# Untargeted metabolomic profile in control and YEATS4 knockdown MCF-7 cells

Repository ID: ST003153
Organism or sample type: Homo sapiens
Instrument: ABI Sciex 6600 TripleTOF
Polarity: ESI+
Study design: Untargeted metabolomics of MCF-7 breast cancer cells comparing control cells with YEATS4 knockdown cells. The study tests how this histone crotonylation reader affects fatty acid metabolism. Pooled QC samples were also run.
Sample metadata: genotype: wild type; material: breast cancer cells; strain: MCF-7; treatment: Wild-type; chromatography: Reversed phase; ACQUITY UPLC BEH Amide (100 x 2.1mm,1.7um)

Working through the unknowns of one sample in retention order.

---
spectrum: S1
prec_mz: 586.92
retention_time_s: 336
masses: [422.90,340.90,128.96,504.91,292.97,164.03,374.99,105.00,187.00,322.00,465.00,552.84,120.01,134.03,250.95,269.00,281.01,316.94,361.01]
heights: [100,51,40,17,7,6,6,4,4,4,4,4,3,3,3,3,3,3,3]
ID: Reads as inorganic or metal-containing ion. (p = 0.80)

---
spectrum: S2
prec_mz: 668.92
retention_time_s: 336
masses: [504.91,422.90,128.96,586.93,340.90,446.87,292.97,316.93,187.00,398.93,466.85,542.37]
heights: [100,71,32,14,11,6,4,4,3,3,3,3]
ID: Reads as inorganic or metal-containing ion. (p = 0.80)

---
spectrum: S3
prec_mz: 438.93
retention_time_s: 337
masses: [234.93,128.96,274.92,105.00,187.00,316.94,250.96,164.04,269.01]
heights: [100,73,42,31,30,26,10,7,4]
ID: Reads as inorganic or metal-containing ion. (p = 0.80)

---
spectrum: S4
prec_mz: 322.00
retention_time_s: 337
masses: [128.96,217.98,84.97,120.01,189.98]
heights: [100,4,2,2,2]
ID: Reads as inorganic or metal-containing ion. This scan alone may not settle the call. (p = 0.76)

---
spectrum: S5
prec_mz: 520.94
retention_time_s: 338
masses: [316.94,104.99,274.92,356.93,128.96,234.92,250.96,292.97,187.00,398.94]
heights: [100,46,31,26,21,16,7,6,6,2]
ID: Reads as inorganic or metal-containing ion. (p = 0.80)

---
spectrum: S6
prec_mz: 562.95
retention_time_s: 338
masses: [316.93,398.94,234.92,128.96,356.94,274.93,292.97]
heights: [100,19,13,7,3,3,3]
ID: Reads as inorganic or metal-containing ion. (p = 0.80)

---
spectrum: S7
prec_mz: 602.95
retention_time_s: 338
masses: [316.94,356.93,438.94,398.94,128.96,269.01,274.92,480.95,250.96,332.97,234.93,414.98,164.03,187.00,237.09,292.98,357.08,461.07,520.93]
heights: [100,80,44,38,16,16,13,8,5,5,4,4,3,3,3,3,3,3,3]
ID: Reads as inorganic or metal-containing ion. (p = 0.80)

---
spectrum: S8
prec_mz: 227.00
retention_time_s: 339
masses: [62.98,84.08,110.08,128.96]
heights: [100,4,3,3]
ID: Reads as inorganic or metal-containing ion. (p = 0.80)

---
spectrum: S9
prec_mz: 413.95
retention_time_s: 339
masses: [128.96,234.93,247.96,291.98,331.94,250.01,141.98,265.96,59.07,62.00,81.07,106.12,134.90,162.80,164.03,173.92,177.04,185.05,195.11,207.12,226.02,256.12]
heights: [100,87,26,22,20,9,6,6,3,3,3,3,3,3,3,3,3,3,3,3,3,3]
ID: Reads as inorganic or metal-containing ion. (p = 0.80)

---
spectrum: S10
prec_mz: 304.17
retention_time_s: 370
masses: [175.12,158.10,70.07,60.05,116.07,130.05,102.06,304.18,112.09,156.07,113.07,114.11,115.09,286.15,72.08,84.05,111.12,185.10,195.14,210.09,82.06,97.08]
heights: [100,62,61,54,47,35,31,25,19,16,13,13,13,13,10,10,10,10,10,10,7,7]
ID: Tentative composition C14H26NO6+. This spectrum alone may not be enough to confirm it.

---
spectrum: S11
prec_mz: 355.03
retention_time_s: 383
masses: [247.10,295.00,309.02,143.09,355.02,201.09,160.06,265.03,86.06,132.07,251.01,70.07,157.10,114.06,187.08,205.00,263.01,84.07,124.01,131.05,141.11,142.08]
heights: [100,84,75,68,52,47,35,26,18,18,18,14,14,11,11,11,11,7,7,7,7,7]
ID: Tentative composition C15H13Cl2N2O4+. (p = 0.56)

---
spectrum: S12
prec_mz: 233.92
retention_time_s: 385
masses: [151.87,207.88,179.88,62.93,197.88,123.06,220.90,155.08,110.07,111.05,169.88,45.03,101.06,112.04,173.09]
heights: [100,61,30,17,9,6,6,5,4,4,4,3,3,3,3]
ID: Reads as inorganic or metal-containing ion. (p = 0.80)

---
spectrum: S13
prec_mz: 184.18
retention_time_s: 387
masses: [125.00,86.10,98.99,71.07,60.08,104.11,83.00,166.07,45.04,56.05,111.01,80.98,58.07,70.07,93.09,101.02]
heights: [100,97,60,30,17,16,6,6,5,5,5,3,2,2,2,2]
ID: Tentative composition C10H22N3+.

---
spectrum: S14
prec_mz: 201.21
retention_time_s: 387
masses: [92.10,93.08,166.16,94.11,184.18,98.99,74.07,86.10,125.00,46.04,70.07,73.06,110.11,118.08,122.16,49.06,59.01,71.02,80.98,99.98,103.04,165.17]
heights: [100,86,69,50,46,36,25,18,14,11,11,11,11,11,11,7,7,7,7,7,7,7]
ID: Tentative composition C10H25N4+. This ion alone may not settle the call.

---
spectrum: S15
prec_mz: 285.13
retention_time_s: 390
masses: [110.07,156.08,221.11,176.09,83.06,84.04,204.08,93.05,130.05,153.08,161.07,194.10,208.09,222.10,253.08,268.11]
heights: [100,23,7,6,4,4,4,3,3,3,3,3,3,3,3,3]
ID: Tentative composition C10H17N6O4+. (p = 0.62)

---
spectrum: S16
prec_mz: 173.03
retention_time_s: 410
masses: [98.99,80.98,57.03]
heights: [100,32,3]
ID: Reads as inorganic or metal-containing ion. (p = 0.80)

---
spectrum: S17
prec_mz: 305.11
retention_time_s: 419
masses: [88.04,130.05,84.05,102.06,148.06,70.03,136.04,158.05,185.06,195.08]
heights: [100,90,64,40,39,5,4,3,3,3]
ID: Likely formula C10H16N4O7 ([M+H]+, ion C10H17N4O7+).

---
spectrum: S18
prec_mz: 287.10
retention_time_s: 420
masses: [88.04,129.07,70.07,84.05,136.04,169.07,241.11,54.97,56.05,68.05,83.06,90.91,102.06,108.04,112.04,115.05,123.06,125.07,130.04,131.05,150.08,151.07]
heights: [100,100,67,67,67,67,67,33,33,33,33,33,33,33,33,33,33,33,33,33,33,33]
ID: Tentative composition C10H15N4O6+. This ion alone may not settle the call.

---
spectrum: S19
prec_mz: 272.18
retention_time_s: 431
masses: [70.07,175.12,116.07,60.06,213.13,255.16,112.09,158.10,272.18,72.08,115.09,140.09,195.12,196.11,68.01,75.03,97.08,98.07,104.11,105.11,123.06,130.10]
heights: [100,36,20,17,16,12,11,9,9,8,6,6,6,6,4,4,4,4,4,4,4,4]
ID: Tentative composition C14H26NO4+. This spectrum alone may not be enough to confirm it. (p = 0.64)

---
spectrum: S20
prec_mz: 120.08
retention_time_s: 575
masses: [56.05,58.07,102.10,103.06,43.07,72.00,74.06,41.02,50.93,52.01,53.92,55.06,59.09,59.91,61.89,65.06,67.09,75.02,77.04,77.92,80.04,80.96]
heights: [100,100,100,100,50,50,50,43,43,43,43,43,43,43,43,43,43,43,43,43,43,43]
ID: Tentative composition C5H14NS+. This spectrum alone may not be enough to confirm it.
